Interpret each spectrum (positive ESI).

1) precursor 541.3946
87.0443 8 C4H7O2+
99.0811 10 C6H11O+
102.0679 8
116.0835 7
117.0918 100 C6H13O2+
123.0779 10
123.1160 6 C9H15+
175.1320 27 C9H19O3+
176.1337 9
193.1439 6 C9H21O4+
223.1785 7
233.1722 21
239.1604 9
241.2046 6
271.1440 7
274.0944 7
284.1882 6
292.1231 6
311.1743 5
312.1915 5
336.0975 5
343.1850 5
358.2814 5
362.8409 6
425.2768 7
498.4920 10
504.2952 6
539.2037 7
Call: [M+H]+ of C27H56O10, probably PPG (9), CC(O)COC(C)COC(C)COC(C)COC(C)COC(C)COC(C)COC(C)COC(C)CO. (p = 0.83). Observed at 3.0 min.
Chance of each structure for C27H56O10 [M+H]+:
- PPG (9), CC(O)COC(C)COC(C)COC(C)COC(C)COC(C)COC(C)COC(C)COC(C)CO (0.83)
- not listed (0.17)

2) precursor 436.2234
93.0698 3
95.0489 4 C6H7O+
95.0860 2
116.0492 5 C8H6N+
117.0696 3
120.0906 2
130.0640 4
134.0610 3
135.1175 4
143.0838 3
144.0451 100 C9H6NO+
145.0462 13
150.0920 3
157.0887 3
159.1152 3
172.0816 3
177.1302 8
192.0700 3
237.1503 3
293.1856 4 C16H25N2O3+
297.1666 4
309.1776 3
319.1510 3
379.1762 7
382.2615 2
417.0933 3
418.2106 2
436.2205 8 C25H30N3O4+ precursor
Call: Likely formula C25H29N3O4 ([M+H]+, ion C25H30N3O4+). (p = 0.78). Observed at 3.0 min.

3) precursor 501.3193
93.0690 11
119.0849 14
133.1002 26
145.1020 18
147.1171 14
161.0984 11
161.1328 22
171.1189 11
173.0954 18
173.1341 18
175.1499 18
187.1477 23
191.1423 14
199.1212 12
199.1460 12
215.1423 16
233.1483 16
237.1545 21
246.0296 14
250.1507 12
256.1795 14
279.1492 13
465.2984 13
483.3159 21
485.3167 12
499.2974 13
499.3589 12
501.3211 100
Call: Ion formula probably C30H45O6+. This scan alone may not settle the call. Observed at 3.2 min.

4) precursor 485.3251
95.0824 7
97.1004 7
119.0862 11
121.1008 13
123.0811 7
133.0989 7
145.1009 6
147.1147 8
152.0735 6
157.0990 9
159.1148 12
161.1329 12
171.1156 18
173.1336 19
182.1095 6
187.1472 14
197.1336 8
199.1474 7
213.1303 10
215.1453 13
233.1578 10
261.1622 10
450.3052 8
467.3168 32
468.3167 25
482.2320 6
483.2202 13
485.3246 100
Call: Ion formula C30H45O5+; adduct and structure open. Observed at 3.2 min.

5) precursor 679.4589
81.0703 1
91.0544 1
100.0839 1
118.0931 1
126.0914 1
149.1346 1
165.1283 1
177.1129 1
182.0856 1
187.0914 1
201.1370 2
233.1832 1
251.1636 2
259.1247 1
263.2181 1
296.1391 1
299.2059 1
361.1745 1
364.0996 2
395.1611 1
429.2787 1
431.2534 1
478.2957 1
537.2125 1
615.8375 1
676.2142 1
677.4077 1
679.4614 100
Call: Ion formula probably C30H67N2O14+. This ion alone may not settle the call. Observed at 3.3 min.

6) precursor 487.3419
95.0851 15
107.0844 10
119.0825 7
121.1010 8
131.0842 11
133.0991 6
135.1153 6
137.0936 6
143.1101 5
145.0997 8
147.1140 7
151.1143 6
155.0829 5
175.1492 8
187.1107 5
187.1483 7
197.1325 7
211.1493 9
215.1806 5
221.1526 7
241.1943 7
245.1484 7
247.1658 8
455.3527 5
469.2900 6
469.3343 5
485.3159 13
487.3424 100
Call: Ion formula C30H47O5+; adduct and structure open. Observed at 3.5 min.

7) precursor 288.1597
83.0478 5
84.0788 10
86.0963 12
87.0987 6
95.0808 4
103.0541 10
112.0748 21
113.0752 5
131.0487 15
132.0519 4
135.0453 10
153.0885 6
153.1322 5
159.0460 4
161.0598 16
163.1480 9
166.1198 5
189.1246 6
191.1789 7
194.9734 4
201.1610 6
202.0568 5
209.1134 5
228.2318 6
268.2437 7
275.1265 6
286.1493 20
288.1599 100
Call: Likely formula C17H21NO3 ([M+H]+, ion C17H22NO3+). Observed at 3.6 min.

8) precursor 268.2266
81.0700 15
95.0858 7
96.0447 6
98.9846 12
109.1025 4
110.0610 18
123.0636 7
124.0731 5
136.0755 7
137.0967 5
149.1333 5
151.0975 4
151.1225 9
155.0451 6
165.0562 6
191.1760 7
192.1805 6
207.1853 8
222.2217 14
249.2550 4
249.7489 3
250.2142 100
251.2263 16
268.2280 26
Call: Ion formula probably C16H30NO2+. This ion alone may not settle the call. Observed at 4.0 min.

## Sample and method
Sample origin: Homo sapiens
Mass spectrometer: maXis
Study design: Human fecal swab extracts from a citizen-science cohort were profiled by untargeted LC-MS/MS to explore the stool metabolome. Samples were chosen to contrast antibiotic use history and the number of different plants eaten per week. Swab and solvent blanks were run alongside the samples.
This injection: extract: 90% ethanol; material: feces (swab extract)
Dataset: AMG 500 09202016
